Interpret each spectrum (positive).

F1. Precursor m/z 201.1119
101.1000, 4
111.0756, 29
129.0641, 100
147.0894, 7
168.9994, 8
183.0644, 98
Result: Tentative composition C10H17O4+. This scan alone may not settle the call. Much of the strong signal is not assigned to this ion. Eluted at 5.4 min.

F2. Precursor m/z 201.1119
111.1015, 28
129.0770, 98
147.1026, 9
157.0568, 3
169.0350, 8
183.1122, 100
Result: Tentative composition C10H17O4+. This scan alone may not settle the call. Much of the strong signal is not assigned to this ion. Eluted at 5.4 min.

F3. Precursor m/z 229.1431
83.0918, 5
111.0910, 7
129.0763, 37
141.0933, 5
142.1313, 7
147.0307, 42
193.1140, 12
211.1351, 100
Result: Tentative composition C12H21O4+. This scan alone may not settle the call. Eluted at 5.4 min.

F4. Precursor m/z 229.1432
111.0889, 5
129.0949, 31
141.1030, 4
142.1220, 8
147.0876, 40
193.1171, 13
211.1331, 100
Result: Ion C12H21O4+, likely [M+H]+ of C12H20O4; structure open. Estimated probability 0.71. Eluted at 5.4 min.
Fragment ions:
  211.1331 C12H19O3+ (H2O lost)

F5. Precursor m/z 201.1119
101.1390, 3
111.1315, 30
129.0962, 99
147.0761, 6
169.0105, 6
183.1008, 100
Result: Tentative composition C10H17O4+. This scan alone may not settle the call. Much of the strong signal is not assigned to this ion. Eluted at 5.4 min.

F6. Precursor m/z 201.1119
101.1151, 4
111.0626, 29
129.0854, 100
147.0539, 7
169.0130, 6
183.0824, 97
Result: Tentative composition C10H17O4+. This scan alone may not settle the call. Much of the strong signal is not assigned to this ion. Eluted at 5.4 min.

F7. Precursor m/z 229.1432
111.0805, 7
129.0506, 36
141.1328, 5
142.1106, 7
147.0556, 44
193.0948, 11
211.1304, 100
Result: Tentative composition C12H21O4+. This scan alone may not settle the call. Eluted at 5.4 min.

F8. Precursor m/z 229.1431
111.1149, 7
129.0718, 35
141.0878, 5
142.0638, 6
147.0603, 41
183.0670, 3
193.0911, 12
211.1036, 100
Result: The ion is C12H21O4+. This scan alone may not settle the call. Much of the strong signal is not assigned to this ion. Eluted at 5.4 min.

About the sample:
Sample origin: Homo sapiens
MS platform: LTQ Orbitrap Velos (Thermo Scientific)
Material: maternal plasma
Project: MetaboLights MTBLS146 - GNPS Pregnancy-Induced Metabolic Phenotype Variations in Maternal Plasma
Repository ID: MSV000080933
